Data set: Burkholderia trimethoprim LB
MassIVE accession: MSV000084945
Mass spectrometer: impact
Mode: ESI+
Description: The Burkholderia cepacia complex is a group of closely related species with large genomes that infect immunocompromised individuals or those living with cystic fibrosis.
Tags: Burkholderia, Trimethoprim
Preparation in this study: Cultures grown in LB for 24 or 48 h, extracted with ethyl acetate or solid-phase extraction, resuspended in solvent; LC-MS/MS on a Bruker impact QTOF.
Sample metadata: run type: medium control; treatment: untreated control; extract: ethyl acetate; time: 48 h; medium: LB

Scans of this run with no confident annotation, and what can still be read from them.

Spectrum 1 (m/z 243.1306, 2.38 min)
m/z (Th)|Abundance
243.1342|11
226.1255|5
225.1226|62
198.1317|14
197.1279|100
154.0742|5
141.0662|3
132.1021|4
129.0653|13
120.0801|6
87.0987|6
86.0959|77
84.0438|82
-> Likely formula C11H18N2O4 ([M+H]+, ion C11H19N2O4+). Likely class: Carboxylic acids and derivatives.
Chance of each structure for C11H18N2O4 [M+H]+: 3-(5-butan-2-yl-3,6-dioxopiperazin-2-yl)propanoic acid, CCC(C)C1NC(=O)C(CCC(=O)O)NC1=O (0.07); PyroglutamylIsoleucine, CCC(C)C(NC(=O)C1CCC(=O)N1)C(=O)O (0.06); Pyroglutamylleucine, CC(C)CC(NC(=O)C1CCC(=O)N1)C(=O)O (0.05); not listed (0.82)
Peaks: m/z 84.0438 C4H6NO+; m/z 86.0959 C5H12N+; m/z 120.0801 C8H10N+; m/z 129.0653 C5H9N2O2+; m/z 197.1279 C10H17N2O2+; m/z 225.1226 C11H17N2O3+; m/z 243.1342 C11H19N2O4+ precursor

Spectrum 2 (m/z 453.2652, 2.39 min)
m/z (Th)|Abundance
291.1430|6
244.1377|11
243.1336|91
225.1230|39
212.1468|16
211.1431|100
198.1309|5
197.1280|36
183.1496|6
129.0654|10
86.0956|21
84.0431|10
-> Ion formula probably C22H37N4O6+.
Peaks: m/z 86.0956 C5H12N+; m/z 129.0654 C5H9N2O2+; m/z 183.1496 C10H19N2O+; m/z 197.1280 C10H17N2O2+; m/z 211.1431 C11H19N2O2+; m/z 225.1230 C11H17N2O3+; m/z 243.1336 C11H19N2O4+; m/z 291.1430 C14H19N4O3+

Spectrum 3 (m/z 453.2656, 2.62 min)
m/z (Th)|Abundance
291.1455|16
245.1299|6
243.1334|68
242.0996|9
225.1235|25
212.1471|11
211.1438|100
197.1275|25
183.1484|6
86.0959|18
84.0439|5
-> Ion formula probably C22H37N4O6+.
Peaks: m/z 84.0439 C4H6NO+; m/z 86.0959 C5H12N+; m/z 183.1484 C10H19N2O+; m/z 197.1275 C10H17N2O2+; m/z 211.1438 C11H19N2O2+; m/z 225.1235 C11H17N2O3+; m/z 243.1334 C11H19N2O4+

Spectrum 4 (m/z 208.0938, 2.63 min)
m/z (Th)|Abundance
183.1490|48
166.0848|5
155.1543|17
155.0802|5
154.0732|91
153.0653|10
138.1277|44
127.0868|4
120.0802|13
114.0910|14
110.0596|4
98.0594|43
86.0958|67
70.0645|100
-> Ion formula probably C11H14NO3+. The call may need more than this one scan.

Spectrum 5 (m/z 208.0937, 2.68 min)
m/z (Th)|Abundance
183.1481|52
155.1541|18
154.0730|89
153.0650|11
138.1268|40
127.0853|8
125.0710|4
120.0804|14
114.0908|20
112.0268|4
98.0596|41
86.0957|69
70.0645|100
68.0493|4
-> Ion formula probably C11H14NO3+. The call may need more than this one scan.

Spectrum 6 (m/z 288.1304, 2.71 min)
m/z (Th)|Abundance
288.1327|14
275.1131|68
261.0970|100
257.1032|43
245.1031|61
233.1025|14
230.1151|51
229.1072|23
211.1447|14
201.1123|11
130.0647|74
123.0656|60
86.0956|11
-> By mass alone: 130.0647 C9H8N+, 86.0956 C5H12N+.

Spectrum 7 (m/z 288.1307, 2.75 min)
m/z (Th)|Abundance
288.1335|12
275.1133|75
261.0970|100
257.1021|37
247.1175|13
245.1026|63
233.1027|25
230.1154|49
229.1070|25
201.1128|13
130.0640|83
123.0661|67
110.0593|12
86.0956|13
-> By mass alone: 130.0640 C9H8N+, 86.0956 C5H12N+.

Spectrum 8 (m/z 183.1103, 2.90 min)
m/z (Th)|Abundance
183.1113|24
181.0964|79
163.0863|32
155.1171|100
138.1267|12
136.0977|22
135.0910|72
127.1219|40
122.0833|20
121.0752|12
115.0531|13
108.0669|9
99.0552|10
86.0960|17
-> Likely formula C9H14N2O2 ([M+H]+, ion C9H15N2O2+).
Peaks: m/z 86.0960 C5H12N+; m/z 99.0552 C4H7N2O+; m/z 121.0752 C7H9N2+; m/z 122.0833 C7H10N2+•; m/z 127.1219 C7H15N2+; m/z 135.0910 C8H11N2+; m/z 155.1171 C8H15N2O+; m/z 183.1113 C9H15N2O2+ precursor

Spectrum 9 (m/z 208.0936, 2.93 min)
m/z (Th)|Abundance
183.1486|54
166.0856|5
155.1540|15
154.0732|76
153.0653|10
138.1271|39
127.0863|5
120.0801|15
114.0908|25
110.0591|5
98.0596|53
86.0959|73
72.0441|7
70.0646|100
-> By mass alone: 86.0959 C5H12N+, 72.0441 C3H6NO+, 70.0646 C4H8N+.

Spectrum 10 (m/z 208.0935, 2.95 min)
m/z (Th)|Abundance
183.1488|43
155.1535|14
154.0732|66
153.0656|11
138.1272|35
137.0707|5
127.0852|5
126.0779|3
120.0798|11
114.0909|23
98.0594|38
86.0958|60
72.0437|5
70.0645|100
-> By mass alone: 153.0656 C7H9N2O2+, 137.0707 C7H9N2O+, 86.0958 C5H12N+, 70.0645 C4H8N+.

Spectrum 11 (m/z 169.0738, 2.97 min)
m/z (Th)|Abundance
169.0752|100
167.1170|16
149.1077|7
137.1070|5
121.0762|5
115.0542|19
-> Tentatively Norharman, c1ccc2c(c1)[nH]c1cnccc12 or a related isomer (C11H8N2, [M+H]+).

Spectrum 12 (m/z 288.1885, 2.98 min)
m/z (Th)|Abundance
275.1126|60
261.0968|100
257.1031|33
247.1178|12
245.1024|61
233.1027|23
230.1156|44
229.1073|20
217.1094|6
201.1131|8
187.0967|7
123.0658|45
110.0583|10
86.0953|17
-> Ion formula probably C13H26N3O4+. Much of the strong signal is not assigned to this ion.

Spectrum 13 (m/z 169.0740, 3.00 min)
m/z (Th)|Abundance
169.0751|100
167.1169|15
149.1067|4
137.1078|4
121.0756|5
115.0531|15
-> Tentatively Norharman, c1ccc2c(c1)[nH]c1cnccc12 or a related isomer (C11H8N2, [M+H]+).

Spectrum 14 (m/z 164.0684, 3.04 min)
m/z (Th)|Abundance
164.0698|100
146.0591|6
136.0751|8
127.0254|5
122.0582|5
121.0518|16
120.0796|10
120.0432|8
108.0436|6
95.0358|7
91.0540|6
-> Likely formula C9H9NO2 ([M+H]+, ion C9H10NO2+).
Chance of each structure for C9H9NO2 [M+H]+: 3-hydroxy-5-methyl-5,6-dihydrocyclopenta[b]pyridin-7-one, CC1CC(=O)c2ncc(O)cc21 (0.10); CC(=O)C=Cc1cncc(O)c1 (in silico) (0.06); not listed (0.84)
Peaks: m/z 91.0540 C7H7+; m/z 95.0358 C5H5NO+•; m/z 108.0436 C6H6NO+; m/z 120.0432 C7H6NO+; m/z 120.0796 C8H10N+; m/z 121.0518 C7H7NO+•; m/z 136.0751 C8H10NO+; m/z 146.0591 C9H8NO+; m/z 164.0698 C9H10NO2+ precursor

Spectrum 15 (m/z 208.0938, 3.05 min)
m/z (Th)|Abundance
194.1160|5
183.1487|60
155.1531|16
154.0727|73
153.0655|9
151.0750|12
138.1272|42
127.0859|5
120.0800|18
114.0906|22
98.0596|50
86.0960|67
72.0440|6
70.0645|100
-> Ion formula probably C11H14NO3+. The call may need more than this one scan.

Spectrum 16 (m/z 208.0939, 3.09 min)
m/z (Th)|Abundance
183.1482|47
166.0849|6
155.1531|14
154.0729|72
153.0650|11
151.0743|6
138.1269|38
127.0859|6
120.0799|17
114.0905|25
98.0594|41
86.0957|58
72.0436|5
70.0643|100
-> Ion formula probably C11H14NO3+. The call may need more than this one scan.

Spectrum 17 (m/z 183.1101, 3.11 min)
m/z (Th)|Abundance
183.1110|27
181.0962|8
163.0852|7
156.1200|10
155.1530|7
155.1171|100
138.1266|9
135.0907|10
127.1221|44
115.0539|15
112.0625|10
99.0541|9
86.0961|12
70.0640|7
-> Likely formula C9H14N2O2 ([M+H]+, ion C9H15N2O2+).
Chance of each structure for C9H14N2O2 [M+H]+: Cyclo(dehydroala-Leu), C=C1NC(=O)C(CC(C)C)NC1=O (0.25); Brevibactin B, CC=C1NC(=O)C(C(C)C)NC1=O (0.04); not listed (0.71)
Peaks: m/z 70.0640 C4H8N+; m/z 86.0961 C5H12N+; m/z 99.0541 C4H7N2O+; m/z 127.1221 C7H15N2+; m/z 135.0907 C8H11N2+; m/z 155.1171 C8H15N2O+; m/z 183.1110 C9H15N2O2+ precursor

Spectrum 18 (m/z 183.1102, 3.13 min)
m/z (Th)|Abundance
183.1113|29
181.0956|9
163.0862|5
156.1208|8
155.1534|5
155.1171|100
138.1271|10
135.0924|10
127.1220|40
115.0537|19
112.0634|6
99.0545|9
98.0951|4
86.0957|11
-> Likely formula C9H14N2O2 ([M+H]+, ion C9H15N2O2+).
Chance of each structure for C9H14N2O2 [M+H]+: Cyclo(dehydroala-Leu), C=C1NC(=O)C(CC(C)C)NC1=O (0.25); Brevibactin B, CC=C1NC(=O)C(C(C)C)NC1=O (0.04); not listed (0.71)
Peaks: m/z 86.0957 C5H12N+; m/z 99.0545 C4H7N2O+; m/z 127.1220 C7H15N2+; m/z 155.1171 C8H15N2O+; m/z 183.1113 C9H15N2O2+ precursor

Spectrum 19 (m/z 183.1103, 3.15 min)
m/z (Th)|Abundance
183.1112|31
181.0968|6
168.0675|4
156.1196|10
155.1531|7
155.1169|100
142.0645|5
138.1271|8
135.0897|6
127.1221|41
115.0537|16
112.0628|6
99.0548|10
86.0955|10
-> Likely formula C9H14N2O2 ([M+H]+, ion C9H15N2O2+).
Chance of each structure for C9H14N2O2 [M+H]+: Cyclo(dehydroala-Leu), C=C1NC(=O)C(CC(C)C)NC1=O (0.25); Brevibactin B, CC=C1NC(=O)C(C(C)C)NC1=O (0.04); not listed (0.71)
Peaks: m/z 86.0955 C5H12N+; m/z 99.0548 C4H7N2O+; m/z 127.1221 C7H15N2+; m/z 155.1169 C8H15N2O+; m/z 183.1112 C9H15N2O2+ precursor

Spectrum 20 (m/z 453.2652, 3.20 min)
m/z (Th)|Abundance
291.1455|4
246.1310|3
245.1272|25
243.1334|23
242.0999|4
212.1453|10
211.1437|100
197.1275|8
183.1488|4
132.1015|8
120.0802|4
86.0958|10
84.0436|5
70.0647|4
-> Ion formula probably C22H37N4O6+.
Peaks: m/z 70.0647 C4H8N+; m/z 84.0436 C4H6NO+; m/z 86.0958 C5H12N+; m/z 132.1015 C6H14NO2+; m/z 183.1488 C10H19N2O+; m/z 197.1275 C10H17N2O2+; m/z 211.1437 C11H19N2O2+; m/z 243.1334 C11H19N2O4+; m/z 245.1272 C14H17N2O2+

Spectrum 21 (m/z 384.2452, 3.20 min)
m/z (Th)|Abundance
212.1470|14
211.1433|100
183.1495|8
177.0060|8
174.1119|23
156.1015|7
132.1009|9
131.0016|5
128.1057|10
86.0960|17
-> Candidate ion formulas, none certain: C19H34N3O5+, score 0.42. By mass alone: 156.1015 C8H14NO2+, 86.0960 C5H12N+.

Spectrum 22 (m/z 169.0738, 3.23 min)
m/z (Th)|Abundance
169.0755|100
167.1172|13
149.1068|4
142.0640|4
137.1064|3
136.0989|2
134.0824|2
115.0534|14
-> Tentatively Norharman, c1ccc2c(c1)[nH]c1cnccc12 or a related isomer (C11H8N2, [M+H]+).

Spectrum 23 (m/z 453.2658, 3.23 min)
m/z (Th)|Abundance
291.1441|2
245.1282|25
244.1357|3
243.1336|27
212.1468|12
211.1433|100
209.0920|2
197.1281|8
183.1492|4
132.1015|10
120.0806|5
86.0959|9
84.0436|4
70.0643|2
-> Ion formula probably C22H37N4O6+.
Peaks: m/z 86.0959 C5H12N+; m/z 120.0806 C8H10N+; m/z 132.1015 C6H14NO2+; m/z 197.1281 C10H17N2O2+; m/z 211.1433 C11H19N2O2+; m/z 243.1336 C11H19N2O4+; m/z 245.1282 C14H17N2O2+

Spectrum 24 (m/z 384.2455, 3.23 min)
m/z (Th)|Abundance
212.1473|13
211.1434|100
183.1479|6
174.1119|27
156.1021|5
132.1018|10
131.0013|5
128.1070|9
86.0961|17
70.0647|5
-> Candidate ion formulas, none certain: C19H34N3O5+, score 0.70. If right, neutral C19H33N3O5, [M+H]+. Under C19H34N3O5+: fragment formulas: 211.1434 C11H19N2O2+, 183.1479 C10H19N2O+, 174.1119 C8H16NO3+, 156.1021 C8H14NO2+, 132.1018 C6H14NO2+, 128.1070 C7H14NO+, 86.0961 C5H12N+, 70.0647 C4H8N+.

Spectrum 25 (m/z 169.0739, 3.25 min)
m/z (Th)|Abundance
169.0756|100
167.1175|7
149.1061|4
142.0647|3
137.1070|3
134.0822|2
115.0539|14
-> Tentatively Norharman, c1ccc2c(c1)[nH]c1cnccc12 or a related isomer (C11H8N2, [M+H]+). A better scan would help confirm this.
Chance of each structure for C11H8N2 [M+H]+: Norharman, c1ccc2c(c1)[nH]c1cnccc12 (0.44); 5-Carboline, c1ccc2c(c1)[nH]c1ccncc12 (0.05); Carboline, c1ccc2c(c1)[nH]c1ncccc12 (0.04); not listed (0.47)
Peaks: m/z 115.0539 C9H7+; m/z 142.0647 C10H8N+; m/z 169.0756 C11H9N2+ precursor

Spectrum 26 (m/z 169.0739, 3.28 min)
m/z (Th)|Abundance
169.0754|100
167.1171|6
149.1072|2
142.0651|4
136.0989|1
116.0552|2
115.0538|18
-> [M+H]+ of C11H8N2; best candidate, uncertain: Norharman, c1ccc2c(c1)[nH]c1cnccc12. Likely class: Indoles and derivatives.
Chance of each structure for C11H8N2 [M+H]+: Norharman, c1ccc2c(c1)[nH]c1cnccc12 (0.54); 5-Carboline, c1ccc2c(c1)[nH]c1ccncc12 (0.04); not listed (0.42)
Peaks: m/z 115.0538 C9H7+; m/z 142.0651 C10H8N+; m/z 169.0754 C11H9N2+ precursor

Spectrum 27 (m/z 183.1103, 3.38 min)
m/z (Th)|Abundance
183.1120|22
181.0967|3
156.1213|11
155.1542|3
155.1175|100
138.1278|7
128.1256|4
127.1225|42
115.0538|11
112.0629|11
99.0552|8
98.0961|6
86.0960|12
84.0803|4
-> Likely formula C9H14N2O2 ([M+H]+, ion C9H15N2O2+).
Chance of each structure for C9H14N2O2 [M+H]+: Cyclo(dehydroala-Leu), C=C1NC(=O)C(CC(C)C)NC1=O (0.25); Brevibactin B, CC=C1NC(=O)C(C(C)C)NC1=O (0.04); not listed (0.71)
Peaks: m/z 86.0960 C5H12N+; m/z 98.0961 C6H12N+; m/z 99.0552 C4H7N2O+; m/z 127.1225 C7H15N2+; m/z 155.1175 C8H15N2O+; m/z 183.1120 C9H15N2O2+ precursor

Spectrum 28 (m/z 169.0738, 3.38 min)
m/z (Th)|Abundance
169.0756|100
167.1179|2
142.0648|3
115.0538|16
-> [M+H]+ of C11H8N2; best candidate, uncertain: Norharman, c1ccc2c(c1)[nH]c1cnccc12. Likely class: Indoles and derivatives.
Chance of each structure for C11H8N2 [M+H]+: Norharman, c1ccc2c(c1)[nH]c1cnccc12 (0.55); 5-Carboline, c1ccc2c(c1)[nH]c1ccncc12 (0.04); not listed (0.41)
Peaks: m/z 115.0538 C9H7+; m/z 142.0648 C10H8N+; m/z 169.0756 C11H9N2+ precursor

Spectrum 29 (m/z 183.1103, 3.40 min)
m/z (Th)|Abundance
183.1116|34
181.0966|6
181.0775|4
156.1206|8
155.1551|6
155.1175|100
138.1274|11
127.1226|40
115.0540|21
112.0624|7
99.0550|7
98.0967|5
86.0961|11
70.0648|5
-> Likely formula C9H14N2O2 ([M+H]+, ion C9H15N2O2+).
Chance of each structure for C9H14N2O2 [M+H]+: Cyclo(dehydroala-Leu), C=C1NC(=O)C(CC(C)C)NC1=O (0.25); Brevibactin B, CC=C1NC(=O)C(C(C)C)NC1=O (0.04); not listed (0.71)
Peaks: m/z 70.0648 C4H8N+; m/z 86.0961 C5H12N+; m/z 98.0967 C6H12N+; m/z 99.0550 C4H7N2O+; m/z 127.1226 C7H15N2+; m/z 155.1175 C8H15N2O+; m/z 183.1116 C9H15N2O2+ precursor
